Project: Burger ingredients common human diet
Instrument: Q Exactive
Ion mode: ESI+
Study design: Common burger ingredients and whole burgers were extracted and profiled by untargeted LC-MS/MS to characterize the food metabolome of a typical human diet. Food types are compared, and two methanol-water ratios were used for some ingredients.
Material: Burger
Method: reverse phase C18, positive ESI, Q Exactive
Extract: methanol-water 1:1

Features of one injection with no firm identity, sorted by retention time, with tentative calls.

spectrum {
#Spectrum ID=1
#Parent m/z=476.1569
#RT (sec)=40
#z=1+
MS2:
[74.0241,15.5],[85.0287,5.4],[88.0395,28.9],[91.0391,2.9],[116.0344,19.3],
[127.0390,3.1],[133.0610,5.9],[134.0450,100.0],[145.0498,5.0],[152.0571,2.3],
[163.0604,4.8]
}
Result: No formula scored well. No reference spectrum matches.

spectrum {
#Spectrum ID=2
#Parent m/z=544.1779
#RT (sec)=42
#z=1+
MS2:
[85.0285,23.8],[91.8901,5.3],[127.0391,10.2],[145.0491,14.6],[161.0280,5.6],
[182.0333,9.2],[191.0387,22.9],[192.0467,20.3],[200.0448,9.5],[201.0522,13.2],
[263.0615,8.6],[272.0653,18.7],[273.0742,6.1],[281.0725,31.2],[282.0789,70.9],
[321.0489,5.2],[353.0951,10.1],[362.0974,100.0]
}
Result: No formula scored well. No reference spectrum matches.

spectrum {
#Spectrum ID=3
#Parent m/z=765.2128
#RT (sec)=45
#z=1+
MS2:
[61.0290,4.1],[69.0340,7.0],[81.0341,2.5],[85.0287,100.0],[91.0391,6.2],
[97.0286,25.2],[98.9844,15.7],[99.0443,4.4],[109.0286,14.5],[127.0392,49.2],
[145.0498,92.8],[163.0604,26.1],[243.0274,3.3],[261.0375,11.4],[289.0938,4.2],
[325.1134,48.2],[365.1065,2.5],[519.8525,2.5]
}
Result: No formula scored well. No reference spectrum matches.

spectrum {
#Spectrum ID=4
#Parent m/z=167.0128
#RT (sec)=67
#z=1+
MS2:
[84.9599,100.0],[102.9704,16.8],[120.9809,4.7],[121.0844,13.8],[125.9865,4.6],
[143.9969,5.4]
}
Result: Reads as inorganic or metal-containing ion. Estimated probability 0.80.

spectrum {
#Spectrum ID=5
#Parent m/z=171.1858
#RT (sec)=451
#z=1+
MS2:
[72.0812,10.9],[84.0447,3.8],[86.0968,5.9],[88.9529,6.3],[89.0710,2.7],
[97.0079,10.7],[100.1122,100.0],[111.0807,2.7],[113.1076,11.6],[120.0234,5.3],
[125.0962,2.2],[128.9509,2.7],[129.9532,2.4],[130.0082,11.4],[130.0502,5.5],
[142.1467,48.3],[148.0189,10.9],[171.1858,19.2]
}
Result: Ion C10H23N2+, likely [M+H]+ of C10H22N2; structure open. Estimated probability 0.73.
Peaks:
  72.0812 C4H10N+ (loss of C6H13N)
  86.0968 C5H12N+ (loss of C5H11N)
  100.1122 C6H14N+ (loss of C4H9N)
  113.1076 C6H13N2+ (loss of C4H10)
  171.1858 C10H23N2+ precursor

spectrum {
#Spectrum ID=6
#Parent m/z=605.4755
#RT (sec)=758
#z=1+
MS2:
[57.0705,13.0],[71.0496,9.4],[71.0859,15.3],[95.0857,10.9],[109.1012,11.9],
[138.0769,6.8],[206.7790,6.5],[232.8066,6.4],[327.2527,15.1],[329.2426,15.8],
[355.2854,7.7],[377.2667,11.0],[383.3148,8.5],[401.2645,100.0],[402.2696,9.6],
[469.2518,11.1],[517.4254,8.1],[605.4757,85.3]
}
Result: No formula scored well. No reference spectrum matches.

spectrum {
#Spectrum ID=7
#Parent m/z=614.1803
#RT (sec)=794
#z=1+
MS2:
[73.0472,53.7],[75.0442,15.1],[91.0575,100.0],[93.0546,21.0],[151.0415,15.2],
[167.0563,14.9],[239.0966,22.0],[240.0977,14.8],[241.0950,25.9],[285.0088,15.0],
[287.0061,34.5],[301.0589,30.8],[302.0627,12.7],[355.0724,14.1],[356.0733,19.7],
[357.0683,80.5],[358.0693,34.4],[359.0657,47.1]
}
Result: No formula scored well. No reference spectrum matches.
